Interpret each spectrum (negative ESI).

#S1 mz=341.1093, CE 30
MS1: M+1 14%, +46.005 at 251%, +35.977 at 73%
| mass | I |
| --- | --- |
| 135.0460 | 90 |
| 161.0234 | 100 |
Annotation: Tentative composition C12H21O11-. A better scan would help confirm this. Confidence 0.77. Elutes at 0.9 min.
Peaks: 161.0234 = C9H5O3-

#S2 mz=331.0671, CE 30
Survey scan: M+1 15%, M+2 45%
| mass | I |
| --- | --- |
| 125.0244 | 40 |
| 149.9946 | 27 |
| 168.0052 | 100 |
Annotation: Likely formula C13H16O10 ([M-H]-, ion C13H15O10-). Confidence 0.96. Elutes at 0.9 min.
Peaks: 168.0052 = C7H4O5-•; 125.0244 = C6H5O3-

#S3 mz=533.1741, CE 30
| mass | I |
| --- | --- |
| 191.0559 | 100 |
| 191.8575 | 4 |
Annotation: Tentative composition C19H33O17-. A better scan would help confirm this. Confidence 0.72. Elutes at 0.9 min.
Peaks: 191.0559 = C7H11O6-

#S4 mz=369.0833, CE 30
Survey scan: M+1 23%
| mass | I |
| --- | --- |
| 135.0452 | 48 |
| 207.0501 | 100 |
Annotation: Likely formula C16H18O10 ([M-H]-, ion C16H17O10-). Confidence 0.83. Elutes at 1.0 min.
Peaks: 207.0501 = C7H11O7-; 135.0452 = C8H7O2-
Possible structures for C16H18O10 [M-H]- (probability): O=C(C=Cc1ccc(O)c(O)c1)OC1CC(O)(C(=O)O)C(O)C(O)C1O: 0.21; O=C(C=Cc1ccc(O)c(O)c1)OC1C(O)C(O)CC(O)(C(=O)O)C1O (in silico): 0.09; other: 0.70

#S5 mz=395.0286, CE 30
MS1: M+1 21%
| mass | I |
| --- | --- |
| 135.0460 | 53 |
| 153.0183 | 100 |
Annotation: Likely formula C13H16O12S ([M-H]-, ion C13H15O12S-). A better scan would help confirm this. Confidence 0.92. Elutes at 1.0 min.
Peaks: 153.0183 = C7H5O4-

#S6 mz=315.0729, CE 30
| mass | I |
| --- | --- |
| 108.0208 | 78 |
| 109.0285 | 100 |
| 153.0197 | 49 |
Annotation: Likely formula C13H16O9 ([M-H]-, ion C13H15O9-). Confidence 0.99. Elutes at 1.0 min.
Peaks: 153.0197 = C7H5O4-; 109.0285 = C6H5O2-; 108.0208 = C6H4O2-•
Possible structures for C13H16O9 [M-H]- (probability): Protocatechuic acid 4-O-beta-glucoside, O=C(O)c1ccc(OC2OC(CO)C(O)C(O)C2O)c(O)c1: 0.07; 2,3-dihydroxybenzoic acid 3-O-glucoside, O=C(O)c1cccc(OC2OC(CO)C(O)C(O)C2O)c1O: 0.05; 1-(3,4-dihydroxybenzoyl)-glucopyranose, O=C(OC1OC(CO)C(O)C(O)C1O)c1ccc(O)c(O)c1: 0.04; Protocatechuic acid 3-glucoside, O=C(O)c1ccc(O)c(OC2OC(CO)C(O)C(O)C2O)c1: 0.04; other: 0.80

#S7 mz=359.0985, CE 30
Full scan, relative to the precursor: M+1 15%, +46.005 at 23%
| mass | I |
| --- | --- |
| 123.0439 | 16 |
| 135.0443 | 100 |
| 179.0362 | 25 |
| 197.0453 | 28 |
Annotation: [M-H]- of C15H20O10; a weak lead is O=C(O)C(O)Cc1ccc(OC2OC(CO)C(O)C(O)C2O)c(O)c1 or something close to it. Confidence 0.51. Elutes at 1.0 min.
Peaks: 197.0453 = C9H9O5-; 135.0443 = C8H7O2-

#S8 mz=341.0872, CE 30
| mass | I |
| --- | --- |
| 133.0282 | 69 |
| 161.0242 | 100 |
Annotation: [M-H]- of C15H18O9; a weak lead is O=C(C=Cc1ccc(O)c(O)c1)OC1C(O)C(O)OC(CO)C1O or something close to it. Likely class: Cinnamic acids and derivatives. Confidence 0.52. The spectrum may be mixed. Elutes at 1.0 min.
Peaks: 161.0242 = C9H5O3-
Possible structures for C15H18O9 [M-H]- (probability): O=C(C=Cc1ccc(O)c(O)c1)OC1C(O)OC(CO)C(O)C1O: 0.08; O=C(C=Cc1ccc(O)c(O)c1)OC1C(O)C(O)OC(CO)C1O: 0.05; Caffeic acid hexoside, O=C(C=Cc1ccc(O)c(O)c1)OC1OC(CO)C(O)C(O)C1O: 0.03; other: 0.84

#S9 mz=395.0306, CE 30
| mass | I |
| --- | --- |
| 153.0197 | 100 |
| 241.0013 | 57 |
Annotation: Ion formula C13H15O12S-; adduct and structure open. Confidence 0.99. Elutes at 1.0 min.
Peaks: 241.0013 = C6H9O8S-; 153.0197 = C7H5O4-

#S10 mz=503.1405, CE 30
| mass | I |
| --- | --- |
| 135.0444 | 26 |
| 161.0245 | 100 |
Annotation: Tentative composition C21H27O14-. A better scan would help confirm this. Confidence 0.86. Elutes at 1.1 min.
Peaks: 161.0245 = C9H5O3-; 135.0444 = C8H7O2-
Possible structures (probability): O=C(C=Cc1ccc(O)c(O)c1)OC1C(OC2(CO)OC(CO)C(O)C2O)OC(CO)C(O)C1O as [M-H]-: 0.28; CC(=O)OCC(COC(=O)C=Cc1ccc(O)c(O)c1)OC1OC(CO)C(O)C(O)C1O as [M+HCOO]-: 0.10; O=C(C=Cc1ccc(O)c(O)c1)OCC1OC(OC2C(O)OC(CO)C(O)C2O)C(O)C(O)C1O as [M-H]-: 0.04; other: 0.58

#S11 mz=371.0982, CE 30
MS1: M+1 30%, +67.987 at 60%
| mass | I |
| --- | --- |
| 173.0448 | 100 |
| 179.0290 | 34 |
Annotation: Likely formula C16H20O10 ([M-H]-, ion C16H19O10-). A better scan would help confirm this. Confidence 0.72. Elutes at 1.1 min.
Peaks: 173.0448 = C7H9O5-
Possible structures for C16H20O10 [M-H]- (probability): O=C(CC(O)c1ccc(O)c(O)c1)OC1CC(O)(C(=O)O)CC(O)C1O: 0.12; O=C(CC(O)c1ccc(O)c(O)c1)OC1C(O)CC(O)(C(=O)O)CC1O: 0.05; O=C(O)C(Cc1ccc(O)c(O)c1)OC1CC(O)(C(=O)O)CC(O)C1O: 0.04; other: 0.79

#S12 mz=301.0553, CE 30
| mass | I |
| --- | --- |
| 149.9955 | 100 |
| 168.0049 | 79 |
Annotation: Likely formula C12H14O9 ([M-H]-, ion C12H13O9-). A better scan would help confirm this. Confidence 0.92. Elutes at 1.1 min.

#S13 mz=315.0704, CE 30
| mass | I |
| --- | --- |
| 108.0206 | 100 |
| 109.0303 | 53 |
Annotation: Likely formula C13H16O9 ([M-H]-, ion C13H15O9-). Confidence 0.98. Elutes at 1.1 min.
Peaks: 109.0303 = C6H5O2-; 108.0206 = C6H4O2-•
Possible structures for C13H16O9 [M-H]- (probability): Protocatechuic acid 4-O-beta-glucoside, O=C(O)c1ccc(OC2OC(CO)C(O)C(O)C2O)c(O)c1: 0.07; 2,3-dihydroxybenzoic acid 3-O-glucoside, O=C(O)c1cccc(OC2OC(CO)C(O)C(O)C2O)c1O: 0.05; 1-(3,4-dihydroxybenzoyl)-glucopyranose, O=C(OC1OC(CO)C(O)C(O)C1O)c1ccc(O)c(O)c1: 0.04; Protocatechuic acid 3-glucoside, O=C(O)c1ccc(O)c(OC2OC(CO)C(O)C(O)C2O)c1: 0.04; other: 0.80

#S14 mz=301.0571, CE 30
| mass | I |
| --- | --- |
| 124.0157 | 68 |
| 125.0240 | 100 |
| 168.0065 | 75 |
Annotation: Likely formula C12H14O9 ([M-H]-, ion C12H13O9-). Confidence 0.96. Elutes at 1.1 min.
Peaks: 168.0065 = C7H4O5-•; 125.0240 = C6H5O3-; 124.0157 = C6H4O3-•

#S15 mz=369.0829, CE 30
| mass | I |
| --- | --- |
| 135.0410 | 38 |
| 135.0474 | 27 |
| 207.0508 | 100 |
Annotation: Likely formula C16H18O10 ([M-H]-, ion C16H17O10-). Confidence 0.87. Elutes at 1.1 min.
Peaks: 207.0508 = C7H11O7-
Possible structures for C16H18O10 [M-H]- (probability): O=C(C=Cc1ccc(O)c(O)c1)OC1CC(O)(C(=O)O)C(O)C(O)C1O: 0.48; other: 0.52

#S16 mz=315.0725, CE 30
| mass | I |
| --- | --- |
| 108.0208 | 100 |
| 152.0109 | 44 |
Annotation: [M-H]- of C13H16O9; probably gentisic acid 5-O-beta-glucoside, O=C(O)c1cc(OC2OC(CO)C(O)C(O)C2O)ccc1O or a near isomer. Confidence 0.72. Elutes at 1.2 min.
Peaks: 152.0109 = C7H4O4-•; 108.0208 = C6H4O2-•
Possible structures for C13H16O9 [M-H]- (probability): gentisic acid 5-O-beta-glucoside, O=C(O)c1cc(OC2OC(CO)C(O)C(O)C2O)ccc1O: 0.18; 2,5-dihydroxybenzoic acid 2-O-glucoside, O=C(O)c1cc(O)ccc1OC1OC(CO)C(O)C(O)C1O: 0.04; other: 0.78

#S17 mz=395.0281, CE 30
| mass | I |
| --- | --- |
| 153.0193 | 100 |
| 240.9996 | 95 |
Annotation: Ion formula C13H15O12S-; adduct and structure open. Confidence 0.99. Elutes at 1.2 min.
Peaks: 240.9996 = C9H5O8-; 153.0193 = C7H5O4-

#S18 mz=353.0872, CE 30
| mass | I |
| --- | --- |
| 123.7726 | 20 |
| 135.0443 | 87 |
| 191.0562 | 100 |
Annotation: [M-H]- of C16H18O9, probably Chlorogenic Acid, O=C(C=Cc1ccc(O)c(O)c1)OC1CC(O)(C(=O)O)CC(O)C1O. Likely class: Cinnamic acids and derivatives. Confidence 0.84. Elutes at 1.2 min.
Peaks: 191.0562 = C7H11O6- quinate; 135.0443 = C8H7O2- (piece *C=Cc1ccc(O)c(O)c1)
Possible structures for C16H18O9 [M-H]- (probability): Chlorogenic Acid, O=C(C=Cc1ccc(O)c(O)c1)OC1CC(O)(C(=O)O)CC(O)C1O: 0.84; Cryptochlorogenic acid, O=C(C=Cc1ccc(O)c(O)c1)OC1C(O)CC(O)(C(=O)O)CC1O: 0.04; other: 0.12

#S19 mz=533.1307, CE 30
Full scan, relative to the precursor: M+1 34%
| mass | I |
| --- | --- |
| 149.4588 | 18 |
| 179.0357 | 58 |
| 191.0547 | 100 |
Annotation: Likely formula C25H26O13 ([M-H]-, ion C25H25O13-). Likely class: Organooxygen compounds. Confidence 0.99. Elutes at 1.2 min.
Peaks: 191.0547 = C7H11O6-; 179.0357 = C9H7O4-

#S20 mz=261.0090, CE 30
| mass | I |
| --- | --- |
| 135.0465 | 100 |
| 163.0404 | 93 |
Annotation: Tentative composition C9H9O7S-. A better scan would help confirm this. Elutes at 1.2 min.

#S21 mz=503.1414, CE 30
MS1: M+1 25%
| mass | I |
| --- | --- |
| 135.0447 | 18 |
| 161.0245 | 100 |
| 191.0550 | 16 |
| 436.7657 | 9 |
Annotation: Tentative composition C21H27O14-. Confidence 0.83. Elutes at 1.3 min.
Peaks: 191.0550 = C7H11O6-; 161.0245 = C9H5O3-; 135.0447 = C8H7O2-
Possible structures (probability): CC(=O)OCC(COC(=O)C=Cc1ccc(O)c(O)c1)OC1OC(CO)C(O)C(O)C1O as [M+HCOO]-: 0.28; O=C(C=Cc1ccc(O)c(O)c1)OC1C(OC2(CO)OC(CO)C(O)C2O)OC(CO)C(O)C1O as [M-H]-: 0.10; O=C(C=Cc1ccc(O)c(O)c1)OCC1OC(OC2C(O)OC(CO)C(O)C2O)C(O)C(O)C1O as [M-H]-: 0.04; other: 0.58

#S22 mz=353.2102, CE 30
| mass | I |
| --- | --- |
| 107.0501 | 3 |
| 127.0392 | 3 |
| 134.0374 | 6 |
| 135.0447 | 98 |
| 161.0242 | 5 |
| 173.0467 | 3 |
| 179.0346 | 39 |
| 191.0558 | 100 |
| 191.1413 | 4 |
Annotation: Candidate ion formulas, none certain: C16H34O6P- (78% of fragment height). The first would be C16H35O6P as [M-H]-. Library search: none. The spectrum may be mixed. Elutes at 1.3 min.

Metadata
Organism or sample type: Ipomoea batatas
Mass spectrometer: Shimadzu LCMS-9030
Strain: Jane
Extract: 80% methanol
Material: leaves
Method: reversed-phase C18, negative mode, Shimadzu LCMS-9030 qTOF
Sample: number: 3; sample source: leaves Biological Replication
Dataset: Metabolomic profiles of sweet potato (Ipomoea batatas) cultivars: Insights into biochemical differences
